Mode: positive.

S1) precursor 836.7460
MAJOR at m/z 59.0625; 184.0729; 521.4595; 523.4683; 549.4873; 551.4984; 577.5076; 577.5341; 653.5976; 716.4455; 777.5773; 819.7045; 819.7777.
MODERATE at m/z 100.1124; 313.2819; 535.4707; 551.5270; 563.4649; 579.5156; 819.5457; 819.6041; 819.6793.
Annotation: Low-mass fragments fit 100.1124 C6H14N+. Formula: undetermined. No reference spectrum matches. Retention 9.9 min.

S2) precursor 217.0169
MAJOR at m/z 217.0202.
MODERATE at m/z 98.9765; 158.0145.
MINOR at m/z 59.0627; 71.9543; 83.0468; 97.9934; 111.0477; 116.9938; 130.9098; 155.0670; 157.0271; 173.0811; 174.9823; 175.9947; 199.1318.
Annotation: Likely iron adduct ion: FeC10H11NO+. Confidence 0.55. Retention 10.9 min.

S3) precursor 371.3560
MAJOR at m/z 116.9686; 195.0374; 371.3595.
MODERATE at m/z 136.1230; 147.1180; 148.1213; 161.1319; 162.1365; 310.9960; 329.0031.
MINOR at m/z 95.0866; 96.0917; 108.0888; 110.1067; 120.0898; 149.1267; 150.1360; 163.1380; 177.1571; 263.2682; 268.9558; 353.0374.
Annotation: Low-mass fragments fit 161.1319 C12H17+, 95.0866 C7H11+. Formula: undetermined. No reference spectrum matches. Retention 10.6 min.

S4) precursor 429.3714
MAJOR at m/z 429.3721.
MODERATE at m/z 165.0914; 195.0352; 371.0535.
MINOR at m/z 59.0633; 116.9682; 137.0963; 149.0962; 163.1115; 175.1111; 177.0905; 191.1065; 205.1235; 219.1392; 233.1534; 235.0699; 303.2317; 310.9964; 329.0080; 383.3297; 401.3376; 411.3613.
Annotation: C29H49O2+; most likely C29H48O2 as [M+H]+. No structure assigned. Confidence 0.83. Retention 12.0 min.
Peak formulas, by exact mass: m/z 137.0963 C9H13O+ | m/z 149.0962 C10H13O+ | m/z 163.1115 C11H15O+ | m/z 165.0914 C10H13O2+ | m/z 175.1111 C12H15O+ | m/z 177.0905 C11H13O2+ | m/z 191.1065 C12H15O2+ | m/z 205.1235 C13H17O2+ | m/z 219.1392 C14H19O2+ | m/z 233.1534 C15H21O2+ | m/z 303.2317 C20H31O2+ | m/z 383.3297 C27H43O+ (loss of C2H6O) | m/z 411.3613 C29H47O+ (loss of H2O) | m/z 429.3721 precursor
Candidates for C29H48O2 [M+H]+, with the chance of each: 0.25 Cc1c(C)c2c(c(C)c1O)CCC(C)(C=CCC(C)CCCC(C)CCCC(C)C)O2 | 0.03 C=C(C)C(CCC(C)CCCC(C)C)CCC1(C)CCc2c(C)c(O)c(C)c(C)c2O1 | 0.72 not listed

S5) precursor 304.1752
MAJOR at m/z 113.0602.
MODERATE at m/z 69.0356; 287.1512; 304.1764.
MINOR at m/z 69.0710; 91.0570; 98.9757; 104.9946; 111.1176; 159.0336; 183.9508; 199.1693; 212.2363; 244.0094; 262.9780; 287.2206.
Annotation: Losses from the precursor: NH3 to 287.1512. Low-mass fragments fit 113.0602 C6H9O2+. Candidate ion formulas, none certain: C14H26NO6+ (score 0.29, explains 41%). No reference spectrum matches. Retention 16.3 min.

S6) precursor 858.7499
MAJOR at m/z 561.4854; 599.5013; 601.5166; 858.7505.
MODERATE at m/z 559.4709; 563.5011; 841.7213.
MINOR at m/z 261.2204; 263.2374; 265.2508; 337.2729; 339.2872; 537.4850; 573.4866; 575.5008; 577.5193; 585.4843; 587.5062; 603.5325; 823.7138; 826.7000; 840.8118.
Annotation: The ion is C54H100NO6+. This scan alone may not settle the call. Retention 10.2 min.

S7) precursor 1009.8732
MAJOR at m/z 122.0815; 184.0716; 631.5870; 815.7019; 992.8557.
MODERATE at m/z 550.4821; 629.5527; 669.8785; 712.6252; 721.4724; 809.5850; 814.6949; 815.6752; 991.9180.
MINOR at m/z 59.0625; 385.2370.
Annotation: Losses from the precursor: NH3 to 992.8557. Low-mass fragments fit 122.0815 C4H12NO3+. Formula: undetermined. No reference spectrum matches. Retention 10.9 min.

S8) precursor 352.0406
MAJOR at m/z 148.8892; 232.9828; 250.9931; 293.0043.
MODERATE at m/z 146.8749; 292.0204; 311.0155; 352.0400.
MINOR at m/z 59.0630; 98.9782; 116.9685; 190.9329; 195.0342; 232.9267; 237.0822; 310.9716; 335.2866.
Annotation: Formula: undetermined. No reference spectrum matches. Retention 14.0 min.

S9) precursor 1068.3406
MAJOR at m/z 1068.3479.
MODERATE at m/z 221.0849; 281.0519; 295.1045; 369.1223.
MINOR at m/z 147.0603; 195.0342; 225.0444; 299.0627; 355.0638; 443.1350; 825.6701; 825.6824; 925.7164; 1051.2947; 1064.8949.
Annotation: Reads as siloxane background ion. Confidence 0.95. Retention 10.2 min.

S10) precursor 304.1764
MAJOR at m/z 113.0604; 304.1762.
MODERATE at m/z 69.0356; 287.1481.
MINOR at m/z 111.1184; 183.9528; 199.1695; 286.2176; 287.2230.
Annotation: [M+NH4]+ of C14H22O6, probably C=C(C)C(=O)OCCOCCOCCOC(=O)C(=C)C. Confidence 0.79. Retention 11.3 min.
Peak formulas, by exact mass: m/z 113.0604 C6H9O2+ (*CCOC(=O)C(=C)C) | m/z 287.1481 C14H23O6+ (loss of NH3) | m/z 304.1762 precursor
Candidates for C14H22O6 [M+NH4]+, with the chance of each: 0.79 C=C(C)C(=O)OCCOCCOCCOC(=O)C(=C)C | 0.21 not listed

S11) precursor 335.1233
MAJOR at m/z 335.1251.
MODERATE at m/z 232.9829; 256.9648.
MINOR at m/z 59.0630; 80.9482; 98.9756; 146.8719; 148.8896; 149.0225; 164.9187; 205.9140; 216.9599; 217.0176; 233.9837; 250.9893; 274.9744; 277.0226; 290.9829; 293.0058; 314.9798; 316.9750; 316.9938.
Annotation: Best ion formula, uncertain: C19H20NaO4+. Another ion of the same compound would help confirm this. Retention 15.3 min.

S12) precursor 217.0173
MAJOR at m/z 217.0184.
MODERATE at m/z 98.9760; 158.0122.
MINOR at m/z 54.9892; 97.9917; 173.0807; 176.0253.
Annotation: Likely iron adduct ion: FeC10H11NO+. Confidence 0.55. Retention 16.0 min.

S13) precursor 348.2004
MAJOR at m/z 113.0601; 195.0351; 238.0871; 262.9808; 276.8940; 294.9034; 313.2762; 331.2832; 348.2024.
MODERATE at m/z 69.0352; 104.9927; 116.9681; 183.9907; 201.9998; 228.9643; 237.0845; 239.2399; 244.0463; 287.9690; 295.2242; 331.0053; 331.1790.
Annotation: [M+NH4]+ of C16H26O7; a weak lead is Tetraethylene glycol dimethacrylate, C=C(C)C(=O)OCCOCCOCCOCCOC(=O)C(=C)C or something close to it. Some main peaks are unassigned, so the spectrum may be mixed. Retention 14.5 min.

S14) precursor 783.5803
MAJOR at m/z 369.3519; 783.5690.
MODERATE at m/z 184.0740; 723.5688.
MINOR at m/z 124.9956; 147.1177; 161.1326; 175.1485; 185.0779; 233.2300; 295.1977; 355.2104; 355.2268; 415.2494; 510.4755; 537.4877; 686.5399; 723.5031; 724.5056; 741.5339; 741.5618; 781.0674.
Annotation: Low-mass fragments fit 161.1326 C12H17+, 147.1177 C11H15+. Formula: undetermined. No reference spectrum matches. Retention 11.0 min.

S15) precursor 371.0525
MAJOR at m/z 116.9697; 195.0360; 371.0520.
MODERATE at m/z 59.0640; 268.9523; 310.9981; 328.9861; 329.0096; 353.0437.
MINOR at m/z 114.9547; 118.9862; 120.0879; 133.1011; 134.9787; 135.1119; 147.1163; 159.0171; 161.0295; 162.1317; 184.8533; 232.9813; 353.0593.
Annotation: Reads as metal adduct ion. Confidence 0.78. Retention 11.2 min.

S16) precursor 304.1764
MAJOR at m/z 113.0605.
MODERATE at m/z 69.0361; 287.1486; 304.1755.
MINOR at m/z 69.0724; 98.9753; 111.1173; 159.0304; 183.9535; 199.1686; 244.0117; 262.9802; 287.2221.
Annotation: [M+NH4]+ of C14H22O6, probably C=C(C)C(=O)OCCOCCOCCOC(=O)C(=C)C. Class: Carboxylic acids and derivatives. Confidence 0.79. Retention 14.2 min.
Peak formulas, by exact mass: m/z 113.0605 C6H9O2+ (*CCOC(=O)C(=C)C) | m/z 287.1486 C14H23O6+ (loss of NH3) | m/z 304.1755 precursor
Candidates for C14H22O6 [M+NH4]+, with the chance of each: 0.79 C=C(C)C(=O)OCCOCCOCCOC(=O)C(=C)C | 0.21 not listed

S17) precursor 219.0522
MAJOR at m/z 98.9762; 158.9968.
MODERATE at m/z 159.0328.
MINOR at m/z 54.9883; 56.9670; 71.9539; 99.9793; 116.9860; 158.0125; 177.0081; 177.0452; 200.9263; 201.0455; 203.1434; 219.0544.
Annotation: Reads as metal adduct ion. Confidence 0.60. Retention 13.7 min.

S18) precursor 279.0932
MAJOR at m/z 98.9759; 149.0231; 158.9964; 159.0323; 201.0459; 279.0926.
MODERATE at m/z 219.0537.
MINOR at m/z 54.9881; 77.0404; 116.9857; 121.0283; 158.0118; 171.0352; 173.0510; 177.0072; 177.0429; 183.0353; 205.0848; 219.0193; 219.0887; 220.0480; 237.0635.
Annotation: The ion is C18H16OP+. Some main peaks are unassigned, so the spectrum may be mixed. Retention 15.2 min.

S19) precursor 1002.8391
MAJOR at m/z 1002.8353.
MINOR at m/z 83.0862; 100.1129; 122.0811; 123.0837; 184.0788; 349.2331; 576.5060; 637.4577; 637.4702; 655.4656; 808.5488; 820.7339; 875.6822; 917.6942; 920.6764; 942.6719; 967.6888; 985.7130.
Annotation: Low-mass fragments fit 122.0811 C4H12NO3+, 100.1129 C6H14N+, 83.0862 C6H11+. Formula: undetermined. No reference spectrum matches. Retention 10.1 min.

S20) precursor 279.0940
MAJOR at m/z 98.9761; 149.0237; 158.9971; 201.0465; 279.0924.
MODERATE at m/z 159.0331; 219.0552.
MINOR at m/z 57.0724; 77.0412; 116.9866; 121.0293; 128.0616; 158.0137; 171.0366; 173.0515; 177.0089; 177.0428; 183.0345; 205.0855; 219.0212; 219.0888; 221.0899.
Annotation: The ion is C18H16OP+. Retention 11.1 min.

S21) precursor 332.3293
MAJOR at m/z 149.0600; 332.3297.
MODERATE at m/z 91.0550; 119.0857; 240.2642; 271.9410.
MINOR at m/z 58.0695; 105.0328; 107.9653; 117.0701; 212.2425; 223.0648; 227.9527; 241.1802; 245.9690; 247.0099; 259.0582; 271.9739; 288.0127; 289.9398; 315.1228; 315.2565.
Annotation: Best ion formula, uncertain: C23H42N+. Retention 16.1 min.

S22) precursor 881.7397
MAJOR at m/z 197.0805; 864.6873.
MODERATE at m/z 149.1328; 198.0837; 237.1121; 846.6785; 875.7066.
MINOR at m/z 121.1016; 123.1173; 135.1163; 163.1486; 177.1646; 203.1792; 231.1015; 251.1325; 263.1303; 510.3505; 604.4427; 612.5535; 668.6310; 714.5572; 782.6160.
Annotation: Best ion formula, uncertain: C56H98NO6+. The selected precursor is its M+1 isotope peak. Retention 10.1 min.

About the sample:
Source: Homo sapiens
Clinical group: healthy control
Material: fasted plasma
Method: positive mode QTOF
Dataset: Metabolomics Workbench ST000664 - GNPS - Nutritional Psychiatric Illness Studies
